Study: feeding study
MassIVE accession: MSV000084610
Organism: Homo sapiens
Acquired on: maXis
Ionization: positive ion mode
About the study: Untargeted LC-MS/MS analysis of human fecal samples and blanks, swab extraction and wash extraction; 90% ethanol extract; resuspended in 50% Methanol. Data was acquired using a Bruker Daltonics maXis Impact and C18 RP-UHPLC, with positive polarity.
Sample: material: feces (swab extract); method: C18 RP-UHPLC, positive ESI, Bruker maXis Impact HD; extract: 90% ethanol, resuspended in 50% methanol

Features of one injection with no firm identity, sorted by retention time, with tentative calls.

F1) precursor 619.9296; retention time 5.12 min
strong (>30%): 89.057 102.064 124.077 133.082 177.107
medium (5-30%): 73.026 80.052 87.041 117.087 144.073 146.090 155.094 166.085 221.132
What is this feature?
Low-mass fragments fit 124.077 C7H10NO+, 102.064 C3H8N3O+.

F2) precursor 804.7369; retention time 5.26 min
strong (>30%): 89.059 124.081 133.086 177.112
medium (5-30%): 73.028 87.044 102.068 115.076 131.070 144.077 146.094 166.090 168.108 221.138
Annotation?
Low-mass fragments fit 89.059 C4H9O2+, 87.044 C4H7O2+, 73.028 C3H5O2+.

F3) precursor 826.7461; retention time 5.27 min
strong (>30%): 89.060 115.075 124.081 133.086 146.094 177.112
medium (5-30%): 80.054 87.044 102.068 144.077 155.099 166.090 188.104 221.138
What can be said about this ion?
Low-mass fragments fit 89.060 C4H9O2+, 87.044 C4H7O2+.

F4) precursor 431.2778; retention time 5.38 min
strong (>30%): 431.276 [C24H40NaO5+ precursor]
medium (5-30%): 91.054 [C7H7+] 95.086 [C7H11+] 97.064 109.065 [C7H9O+] 109.100 113.059 [C6H9O2+] 121.102 [C9H13+] 123.079 123.119 157.103 209.080 339.271 [C24H35O+ loss of H5NaO4] 399.328
Best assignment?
Tentative composition C24H40NaO5+. A better scan would help confirm this. (p = 0.75)

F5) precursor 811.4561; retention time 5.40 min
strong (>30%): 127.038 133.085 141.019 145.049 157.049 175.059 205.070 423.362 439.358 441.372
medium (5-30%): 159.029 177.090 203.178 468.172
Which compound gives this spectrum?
Unknown.

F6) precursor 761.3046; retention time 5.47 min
strong (>30%): 299.140 475.172
medium (5-30%): 300.143 301.150 476.175
weak (<5%): 123.041 133.086 [C6H13O3+] 144.077 177.111 209.078 287.142 385.184 457.160 640.256
What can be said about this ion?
[M+H]+ of C39H44N4O12; a weak lead is Bilirubin glucuronide, C=CC1=C(C)C(=Cc2[nH]c(Cc3[nH]c(C=C4NC(=O)C(C)=C4C=C)c(C)c3CCC(=O)O)c(CCC(=O)OC3OC(C(=O)O)C(O)C(O)C3O)c2C)NC1=O or something close to it. Likely class: Tetrapyrroles and derivatives. (p = 0.52).
Ranked candidates for C39H44N4O12 [M+H]+: Bilirubin glucuronide, C=CC1=C(C)C(=Cc2[nH]c(Cc3[nH]c(C=C4NC(=O)C(C)=C4C=C)c(C)c3CCC(=O)O)c(CCC(=O)OC3OC(C(=O)O)C(O)C(O)C3O)c2C)NC1=O: 0.23; mono(glucosyluronic acid)bilirubin, C=CC1=C(C)C(=Cc2[nH]c(Cc3[nH]c(C=C4NC(=O)C(C)=C4C=C)c(C)c3CCC(=O)OC3OC(C(=O)O)C(O)C(O)C3O)c(CCC(=O)O)c2C)NC1=O: 0.21; C=CC1=C(C)C(=Cc2[nH]c(Cc3[nH]c(C=C4NC(=O)C(C)=C4C=C)c(C)c3CCC(=O)O)c(CCC(=O)OC3C(O)C(O)OC(C(=O)O)C3O)c2C)NC1=O: 0.03; C=CC1=C(C)C(=Cc2[nH]c(Cc3[nH]c(C=C4NC(=O)C(C)=C4C=C)c(C)c3CCC(=O)O)c(CCC(=O)OC3C(O)OC(C(=O)O)C(O)C3O)c2C)NC1=O: 0.03; other: 0.50

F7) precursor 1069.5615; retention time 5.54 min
strong (>30%): 423.364 [C30H47O+] 424.367
medium (5-30%): 127.039 [C6H7O3+] 141.018 [C6H5O4+] 145.050 [C6H9O4+] 147.065 [C6H11O4+] 217.197 [C16H25+] 365.324 405.352 [C30H45+] 406.358 441.372 [C30H49O2+] 567.408 581.386 599.398
Identity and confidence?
[M+H]+ of C54H84O21; a weak lead is Soyasaponin bg, CC1=C(O)C(=O)CC(OC2CC(C)(C)CC3C4=CCC5C6(C)CCC(OC7OC(C(=O)O)C(O)C(O)C7OC7OC(CO)C(O)C(O)C7OC7OC(C)C(O)C(O)C7O)C(C)(CO)C6CCC5(C)C4(C)CCC23C)O1 or something close to it. (p = 0.50).
Ranked candidates for C54H84O21 [M+H]+: Soyasaponin bg, CC1=C(O)C(=O)CC(OC2CC(C)(C)CC3C4=CCC5C6(C)CCC(OC7OC(C(=O)O)C(O)C(O)C7OC7OC(CO)C(O)C(O)C7OC7OC(C)C(O)C(O)C7O)C(C)(CO)C6CCC5(C)C4(C)CCC23C)O1: 0.50; other: 0.50

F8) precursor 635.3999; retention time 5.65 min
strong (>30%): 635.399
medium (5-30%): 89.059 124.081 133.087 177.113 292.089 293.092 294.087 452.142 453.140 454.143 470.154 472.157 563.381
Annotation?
Low-mass fragments fit 89.059 C4H9O2+.

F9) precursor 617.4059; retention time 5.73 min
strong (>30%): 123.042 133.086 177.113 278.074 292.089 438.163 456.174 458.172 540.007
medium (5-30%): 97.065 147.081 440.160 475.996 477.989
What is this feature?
No annotation.

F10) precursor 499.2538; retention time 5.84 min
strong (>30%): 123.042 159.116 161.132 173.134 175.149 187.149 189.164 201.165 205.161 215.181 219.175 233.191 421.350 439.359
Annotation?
Precursor loses C12H20O10 to 175.149.

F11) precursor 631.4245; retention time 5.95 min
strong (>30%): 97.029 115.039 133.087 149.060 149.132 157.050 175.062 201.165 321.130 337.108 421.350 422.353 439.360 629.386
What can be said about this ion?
Formula candidates: C37H59O8+ 0.09.

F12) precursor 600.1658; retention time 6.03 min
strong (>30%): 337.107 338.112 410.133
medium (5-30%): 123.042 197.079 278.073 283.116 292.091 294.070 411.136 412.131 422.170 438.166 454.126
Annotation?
Not annotated.

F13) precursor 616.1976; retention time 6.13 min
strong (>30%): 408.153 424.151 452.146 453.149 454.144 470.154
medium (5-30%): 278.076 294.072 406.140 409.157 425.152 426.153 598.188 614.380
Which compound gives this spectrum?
Precursor loses H2O to 598.188, C6H10O5 to 454.144. Formula candidates: C37H30NO8+ 0.38; C30H34NO13+ 0.19.

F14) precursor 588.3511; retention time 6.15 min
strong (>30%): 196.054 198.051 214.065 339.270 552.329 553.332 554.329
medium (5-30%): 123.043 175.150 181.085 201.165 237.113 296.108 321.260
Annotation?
Precursor loses 2 H2O to 552.329.

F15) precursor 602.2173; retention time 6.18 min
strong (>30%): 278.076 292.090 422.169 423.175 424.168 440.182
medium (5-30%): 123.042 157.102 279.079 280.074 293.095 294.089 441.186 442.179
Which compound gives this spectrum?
Low-mass fragments fit 157.102 C12H13+.

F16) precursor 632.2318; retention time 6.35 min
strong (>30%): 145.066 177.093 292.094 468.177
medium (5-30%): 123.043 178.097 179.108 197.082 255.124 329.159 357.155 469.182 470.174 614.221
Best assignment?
Precursor loses H2O to 614.221, C6H10O5 to 470.174. Formula candidates: C35H38NO8S+ 0.11.

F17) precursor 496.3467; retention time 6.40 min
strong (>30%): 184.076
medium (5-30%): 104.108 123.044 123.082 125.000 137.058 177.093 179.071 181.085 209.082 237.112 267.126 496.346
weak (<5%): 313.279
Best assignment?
Formula candidates: C28H50NO4S+ 0.71. If right, neutral C28H49NO4S, [M+H]+. If C28H50NO4S+: peaks explained: 237.112 C13H17O4+, 184.076 C12H10NO+, 181.085 C10H13O3+, 179.071 C10H11O3+, 137.058 C8H9O2+, 123.082 C8H11O+, 123.044 C7H7O2+, 104.108 C5H14NO+.

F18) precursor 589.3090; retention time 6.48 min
strong (>30%): 180.104 299.143 [C22H19O+]
medium (5-30%): 300.147 301.158 [C22H21O+] 303.174 [C22H23O+] 464.225 [C31H30NO3+]
weak (<5%): 123.081 181.088 181.106 271.141 297.127 [C22H17O+] 304.179 329.161 465.228
Identity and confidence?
[M+H]+ of C33H40N4O6; a weak lead is C=CC1=C(C)C(Cc2[nH]c(Cc3[nH]c(C=C4NC(=O)C(C)=C4CC)c(C)c3CCC(=O)O)c(CCC(=O)O)c2C)NC1=O or something close to it. Likely class: Tetrapyrroles and derivatives. (p = 0.51)

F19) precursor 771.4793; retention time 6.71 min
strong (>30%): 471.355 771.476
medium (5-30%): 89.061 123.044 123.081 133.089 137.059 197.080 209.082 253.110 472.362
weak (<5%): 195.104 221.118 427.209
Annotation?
Low-mass fragments fit 89.061 C4H9O2+.

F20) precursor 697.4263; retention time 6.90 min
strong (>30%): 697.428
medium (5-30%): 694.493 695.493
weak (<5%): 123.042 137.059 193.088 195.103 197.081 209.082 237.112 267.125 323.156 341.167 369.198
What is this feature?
Not annotated.

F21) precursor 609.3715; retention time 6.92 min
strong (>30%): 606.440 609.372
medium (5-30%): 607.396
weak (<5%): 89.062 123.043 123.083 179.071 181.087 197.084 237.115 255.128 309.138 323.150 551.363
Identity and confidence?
No confident match or formula.

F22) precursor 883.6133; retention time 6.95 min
strong (>30%): 883.613 [C54H84NaO8+ precursor]
weak (<5%): 123.043 123.080 [C8H11O+] 133.088 137.060 [C8H9O2+] 177.115 179.107 [C11H15O2+] 181.087 [C10H13O3+] 197.080 209.081 [C11H13O4+] 237.112 [C13H17O4+] 293.142 351.176 385.187 [C19H29O8+]
Best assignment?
Tentative composition C54H84NaO8+. Another ion of the same compound would help confirm this. (p = 0.59)

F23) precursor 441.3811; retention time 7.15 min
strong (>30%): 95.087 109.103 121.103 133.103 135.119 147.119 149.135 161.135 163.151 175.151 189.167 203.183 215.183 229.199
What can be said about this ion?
Low-mass fragments fit 95.087 C7H11+.

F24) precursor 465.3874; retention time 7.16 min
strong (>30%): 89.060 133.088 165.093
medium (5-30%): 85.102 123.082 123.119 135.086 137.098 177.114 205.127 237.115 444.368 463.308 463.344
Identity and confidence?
Low-mass fragments fit 89.060 C4H9O2+, 85.102 C6H13+.

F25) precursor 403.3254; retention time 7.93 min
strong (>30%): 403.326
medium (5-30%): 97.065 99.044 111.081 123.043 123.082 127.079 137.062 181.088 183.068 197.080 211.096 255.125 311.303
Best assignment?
Low-mass fragments fit 123.082 C8H11O+.

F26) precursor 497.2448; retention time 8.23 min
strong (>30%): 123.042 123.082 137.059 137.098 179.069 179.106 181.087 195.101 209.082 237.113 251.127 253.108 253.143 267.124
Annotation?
Low-mass fragments fit 137.098 C9H13O+, 123.082 C8H11O+. Formula candidates: C29H38O5P+ 0.09.

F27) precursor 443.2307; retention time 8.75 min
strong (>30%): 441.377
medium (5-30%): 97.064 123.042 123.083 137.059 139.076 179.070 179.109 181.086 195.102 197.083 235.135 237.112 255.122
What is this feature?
No confident match or formula.

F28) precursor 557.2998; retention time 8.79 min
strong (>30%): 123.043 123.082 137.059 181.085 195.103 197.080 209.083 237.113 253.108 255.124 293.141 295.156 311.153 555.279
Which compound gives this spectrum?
Formula candidates: C25H49O11S+ 0.14.

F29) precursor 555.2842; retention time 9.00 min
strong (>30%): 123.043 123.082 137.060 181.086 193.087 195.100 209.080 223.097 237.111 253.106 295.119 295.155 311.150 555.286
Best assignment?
Formula candidates: C25H47O11S+ 0.14.
